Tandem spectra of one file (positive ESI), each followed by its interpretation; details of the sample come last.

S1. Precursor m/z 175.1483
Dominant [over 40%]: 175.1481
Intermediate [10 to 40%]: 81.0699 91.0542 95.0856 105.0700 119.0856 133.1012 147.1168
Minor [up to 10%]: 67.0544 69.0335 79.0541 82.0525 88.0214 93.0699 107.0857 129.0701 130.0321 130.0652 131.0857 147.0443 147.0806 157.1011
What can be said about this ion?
Losses from the precursor: C2H4 to 147.1168, C3H6 to 133.1012, C4H8 to 119.0856, C5H8 to 107.0857. Fragments with one fitting formula: 147.1168 C11H15+, 133.1012 C10H13+, 131.0857 C10H11+, 119.0856 C9H11+, 107.0857 C8H11+, 105.0700 C8H9+, 95.0856 C7H11+, 93.0699 C7H9+, 91.0542 C7H7+, 81.0699 C6H9+, 79.0541 C6H7+, 67.0544 C5H7+. Retention 0.2 min.

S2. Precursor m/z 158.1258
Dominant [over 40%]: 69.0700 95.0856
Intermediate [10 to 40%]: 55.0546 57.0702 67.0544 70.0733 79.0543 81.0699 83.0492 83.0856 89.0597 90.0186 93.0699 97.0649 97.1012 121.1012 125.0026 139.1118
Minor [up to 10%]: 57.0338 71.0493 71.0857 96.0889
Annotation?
Ion C9H17O2+, likely [M+H]+ of C9H16O2; structure open. Likely class: Lactones. The selected precursor is its M+1 isotope peak. (p = 0.87). Retention 0.2 min.

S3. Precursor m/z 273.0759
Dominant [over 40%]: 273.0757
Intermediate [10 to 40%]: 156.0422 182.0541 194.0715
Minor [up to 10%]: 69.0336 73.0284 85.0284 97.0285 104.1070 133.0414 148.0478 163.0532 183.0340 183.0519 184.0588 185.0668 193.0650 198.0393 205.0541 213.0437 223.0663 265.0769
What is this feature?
Fragments with one fitting formula: 104.1070 C5H14NO+, 97.0285 C5H5O2+, 85.0284 C4H5O2+, 73.0284 C3H5O2+, 69.0336 C4H5O+. Retention 0.2 min.

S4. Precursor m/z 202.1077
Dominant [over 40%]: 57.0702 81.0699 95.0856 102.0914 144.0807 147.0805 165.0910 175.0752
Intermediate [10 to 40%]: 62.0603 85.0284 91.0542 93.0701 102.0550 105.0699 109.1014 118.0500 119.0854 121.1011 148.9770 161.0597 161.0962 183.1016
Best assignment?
Tentative composition C9H16NO4+. This scan alone may not settle the call. Retention 0.2 min.

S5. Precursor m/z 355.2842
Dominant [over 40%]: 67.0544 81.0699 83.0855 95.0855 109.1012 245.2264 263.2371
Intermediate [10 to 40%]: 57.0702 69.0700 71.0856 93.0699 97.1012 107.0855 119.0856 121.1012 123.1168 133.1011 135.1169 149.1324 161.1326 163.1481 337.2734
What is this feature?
Ion C21H39O4+, likely [M+H]+ of C21H38O4; structure open. (p = 0.97). Retention 0.1 min.
Annotated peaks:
- 57.0702 C4H9+
- 67.0544 C5H7+
- 69.0700 C5H9+
- 71.0856 C5H11+
- 81.0699 C6H9+
- 83.0855 C6H11+
- 93.0699 C7H9+
- 95.0855 C7H11+
- 97.1012 C7H13+
- 107.0855 C8H11+
- 109.1012 C8H13+
- 119.0856 C9H11+
- 123.1168 C9H15+
- 133.1011 C10H13+
- 135.1169 C10H15+
- 149.1324 C11H17+
- 161.1326 C12H17+
- 163.1481 C12H19+
- 245.2264 C18H29+
- 263.2371 C18H31O+
- 337.2734 C21H37O3+

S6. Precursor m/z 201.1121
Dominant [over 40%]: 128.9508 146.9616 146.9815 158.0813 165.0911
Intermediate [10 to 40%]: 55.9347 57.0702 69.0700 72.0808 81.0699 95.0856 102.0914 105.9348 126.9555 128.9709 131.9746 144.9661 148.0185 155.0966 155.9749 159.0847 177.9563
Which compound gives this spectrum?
Tentative composition C10H17O4+. Retention 0.2 min.

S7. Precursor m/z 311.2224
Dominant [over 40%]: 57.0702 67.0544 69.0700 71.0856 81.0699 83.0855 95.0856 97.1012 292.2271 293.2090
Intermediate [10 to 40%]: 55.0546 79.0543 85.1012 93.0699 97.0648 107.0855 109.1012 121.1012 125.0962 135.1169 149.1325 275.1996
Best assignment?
The ion is C18H31O4+. (p = 1.00). Retention 0.1 min.
Annotated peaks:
- 55.0546 C4H7+
- 57.0702 C4H9+
- 67.0544 C5H7+
- 69.0700 C5H9+
- 71.0856 C5H11+
- 79.0543 C6H7+
- 81.0699 C6H9+
- 83.0855 C6H11+
- 85.1012 C6H13+
- 93.0699 C7H9+
- 95.0856 C7H11+
- 97.0648 C6H9O+
- 97.1012 C7H13+
- 107.0855 C8H11+
- 109.1012 C8H13+
- 125.0962 C8H13O+
- 135.1169 C10H15+
- 149.1325 C11H17+

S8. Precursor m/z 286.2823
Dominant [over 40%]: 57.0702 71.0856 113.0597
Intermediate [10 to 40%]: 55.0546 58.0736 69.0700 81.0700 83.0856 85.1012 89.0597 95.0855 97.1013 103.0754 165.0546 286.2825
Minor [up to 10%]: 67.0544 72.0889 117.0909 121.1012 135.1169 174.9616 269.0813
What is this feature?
Fragments with one fitting formula: 85.1012 C6H13+, 83.0856 C6H11+, 81.0700 C6H9+, 71.0856 C5H11+, 69.0700 C5H9+, 67.0544 C5H7+, 57.0702 C4H9+, 55.0546 C4H7+. Retention 0.2 min.

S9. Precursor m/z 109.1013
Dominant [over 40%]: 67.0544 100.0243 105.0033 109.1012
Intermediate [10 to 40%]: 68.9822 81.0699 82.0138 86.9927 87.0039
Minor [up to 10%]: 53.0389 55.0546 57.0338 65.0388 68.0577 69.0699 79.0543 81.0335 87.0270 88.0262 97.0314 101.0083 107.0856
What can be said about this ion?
The ion is C8H13+. This scan alone may not settle the call. Some main peaks are unassigned, so the spectrum may be mixed. Retention 0.2 min.

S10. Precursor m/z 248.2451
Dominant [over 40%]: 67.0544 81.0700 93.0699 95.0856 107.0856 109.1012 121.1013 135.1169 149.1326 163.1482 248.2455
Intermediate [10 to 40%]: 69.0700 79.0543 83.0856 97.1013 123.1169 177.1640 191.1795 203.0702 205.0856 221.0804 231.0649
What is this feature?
No confident match or formula. Retention 0.2 min.

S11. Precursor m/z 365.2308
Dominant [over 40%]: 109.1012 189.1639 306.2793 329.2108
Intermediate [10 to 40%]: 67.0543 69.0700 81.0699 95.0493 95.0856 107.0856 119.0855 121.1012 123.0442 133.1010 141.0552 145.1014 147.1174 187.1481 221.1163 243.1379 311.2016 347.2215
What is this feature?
Ion C21H33O5+, likely [M+H]+ of C21H32O5; structure open. (p = 0.80). Retention 0.2 min.
Annotated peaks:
- 67.0543 C5H7+
- 69.0700 C5H9+
- 81.0699 C6H9+
- 95.0493 C6H7O+
- 95.0856 C7H11+
- 107.0856 C8H11+
- 109.1012 C8H13+
- 119.0855 C9H11+
- 123.0442 C7H7O2+
- 133.1010 C10H13+
- 141.0552 C7H9O3+
- 145.1014 C11H13+
- 147.1174 C11H15+
- 187.1481 C14H19+
- 189.1639 C14H21+
- 221.1163 C13H17O3+
- 311.2016 C21H27O2+
- 329.2108 C21H29O3+
- 347.2215 C21H31O4+

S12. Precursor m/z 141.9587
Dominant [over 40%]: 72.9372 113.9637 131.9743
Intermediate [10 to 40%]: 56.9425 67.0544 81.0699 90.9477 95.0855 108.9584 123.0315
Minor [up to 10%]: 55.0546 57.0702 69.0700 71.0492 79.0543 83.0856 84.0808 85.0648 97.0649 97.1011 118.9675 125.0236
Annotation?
Likely inorganic or metal-containing ion. (p = 0.80). Retention 0.2 min.

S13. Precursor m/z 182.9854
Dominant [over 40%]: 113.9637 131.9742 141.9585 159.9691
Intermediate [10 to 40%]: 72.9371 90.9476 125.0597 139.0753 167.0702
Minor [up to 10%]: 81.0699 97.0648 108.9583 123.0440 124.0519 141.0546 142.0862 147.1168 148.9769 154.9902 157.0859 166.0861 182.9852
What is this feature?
Reads as iron adduct ion (FeC5H7N2O2+). This scan alone may not settle the call. (p = 0.92). Retention 0.2 min.

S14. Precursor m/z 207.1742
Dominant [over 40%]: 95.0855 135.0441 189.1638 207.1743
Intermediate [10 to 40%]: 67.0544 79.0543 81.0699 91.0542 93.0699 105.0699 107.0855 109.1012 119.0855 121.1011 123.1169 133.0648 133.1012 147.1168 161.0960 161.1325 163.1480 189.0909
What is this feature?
The ion is C14H23O+. (p = 1.00). Retention 0.1 min.
Annotated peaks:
- 67.0544 C5H7+
- 79.0543 C6H7+
- 81.0699 C6H9+
- 91.0542 C7H7+
- 93.0699 C7H9+
- 95.0855 C7H11+
- 105.0699 C8H9+
- 107.0855 C8H11+
- 109.1012 C8H13+
- 119.0855 C9H11+
- 123.1169 C9H15+
- 133.1012 C10H13+
- 147.1168 C11H15+
- 161.1325 C12H17+
- 163.1480 C12H19+
- 189.1638 C14H21+
- 207.1743 C14H23O+ (precursor)

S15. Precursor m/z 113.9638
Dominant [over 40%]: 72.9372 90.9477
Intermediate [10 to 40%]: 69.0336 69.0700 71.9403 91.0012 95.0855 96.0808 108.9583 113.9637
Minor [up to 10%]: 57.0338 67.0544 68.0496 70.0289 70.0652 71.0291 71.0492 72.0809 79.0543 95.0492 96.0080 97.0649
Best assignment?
Reads as iron adduct ion (FeC2H4NO+). (p = 0.97). Retention 0.2 min.

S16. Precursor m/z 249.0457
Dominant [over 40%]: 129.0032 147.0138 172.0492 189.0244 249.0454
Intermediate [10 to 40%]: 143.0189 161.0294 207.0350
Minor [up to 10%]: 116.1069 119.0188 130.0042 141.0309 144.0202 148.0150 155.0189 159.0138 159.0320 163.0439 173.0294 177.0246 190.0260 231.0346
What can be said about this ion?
Losses from the precursor: C2H2O to 207.0350, C2H4O2 to 189.0244. Retention 0.2 min.

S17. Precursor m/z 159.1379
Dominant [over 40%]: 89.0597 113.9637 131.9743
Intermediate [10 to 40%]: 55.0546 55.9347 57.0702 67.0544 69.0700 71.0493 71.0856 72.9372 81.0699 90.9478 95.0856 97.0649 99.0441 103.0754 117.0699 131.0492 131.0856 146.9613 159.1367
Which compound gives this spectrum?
Ion C9H19O2+, likely [M+H]+ of C9H18O2; structure open. Retention 0.1 min.

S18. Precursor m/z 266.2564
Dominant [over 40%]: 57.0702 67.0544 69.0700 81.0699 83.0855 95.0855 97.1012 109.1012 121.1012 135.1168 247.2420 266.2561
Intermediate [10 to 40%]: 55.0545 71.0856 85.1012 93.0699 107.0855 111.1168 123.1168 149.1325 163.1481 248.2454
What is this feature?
Fragments with one fitting formula: 85.1012 C6H13+, 71.0856 C5H11+, 57.0702 C4H9+, 55.0545 C4H7+. Retention 0.1 min.

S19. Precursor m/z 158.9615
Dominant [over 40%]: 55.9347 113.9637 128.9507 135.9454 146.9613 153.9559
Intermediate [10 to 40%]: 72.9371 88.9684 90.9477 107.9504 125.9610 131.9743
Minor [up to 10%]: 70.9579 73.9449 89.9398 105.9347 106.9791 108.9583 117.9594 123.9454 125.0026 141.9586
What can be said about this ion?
Likely inorganic or metal-containing ion. (p = 0.80). Retention 0.2 min.

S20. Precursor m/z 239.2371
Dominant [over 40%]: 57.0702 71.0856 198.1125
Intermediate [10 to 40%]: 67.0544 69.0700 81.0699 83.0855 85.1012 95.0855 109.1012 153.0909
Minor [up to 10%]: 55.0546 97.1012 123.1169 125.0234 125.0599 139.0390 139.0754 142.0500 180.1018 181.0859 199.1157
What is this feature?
The ion is C16H31O+. (p = 1.00). Retention 0.2 min.
Annotated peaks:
- 55.0546 C4H7+
- 57.0702 C4H9+
- 67.0544 C5H7+
- 69.0700 C5H9+
- 71.0856 C5H11+
- 81.0699 C6H9+
- 83.0855 C6H11+
- 85.1012 C6H13+
- 95.0855 C7H11+
- 97.1012 C7H13+
- 109.1012 C8H13+
- 123.1169 C9H15+

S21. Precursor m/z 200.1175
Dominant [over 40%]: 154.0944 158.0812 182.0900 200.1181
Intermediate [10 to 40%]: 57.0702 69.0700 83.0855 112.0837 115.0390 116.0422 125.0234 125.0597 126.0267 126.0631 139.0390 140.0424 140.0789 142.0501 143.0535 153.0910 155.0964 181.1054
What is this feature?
Fragments with one fitting formula: 158.0812 C7H12NO3+, 142.0501 C6H8NO3+, 125.0597 C7H9O2+, 83.0855 C6H11+, 69.0700 C5H9+, 57.0702 C4H9+. Retention 0.2 min.

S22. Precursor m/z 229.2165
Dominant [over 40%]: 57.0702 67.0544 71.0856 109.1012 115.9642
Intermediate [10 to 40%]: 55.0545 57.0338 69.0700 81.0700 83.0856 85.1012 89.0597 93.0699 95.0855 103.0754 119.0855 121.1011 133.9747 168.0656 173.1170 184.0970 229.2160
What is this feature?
Ion C14H29O2+, likely [M+H]+ of C14H28O2; structure open. (p = 0.75). Retention 0.2 min.
Annotated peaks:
- 55.0545 C4H7+
- 57.0338 C3H5O+
- 57.0702 C4H9+
- 67.0544 C5H7+
- 69.0700 C5H9+
- 71.0856 C5H11+
- 81.0700 C6H9+
- 83.0856 C6H11+
- 85.1012 C6H13+
- 93.0699 C7H9+
- 95.0855 C7H11+
- 103.0754 C5H11O2+
- 109.1012 C8H13+
- 229.2160 C14H29O2+ (precursor)
Chance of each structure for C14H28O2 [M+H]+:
- Myristic acid, CCCCCCCCCCCCCC(=O)O, p=47%
- other, p=53%

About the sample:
Source: Alternaria
MS platform: Q Exactive
Extract: ethyl acetate
Material: fungal culture extract
Method: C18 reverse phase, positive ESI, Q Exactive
Time: 3 weeks
Project: Chemical and Genetic Fungal Diversity
MassIVE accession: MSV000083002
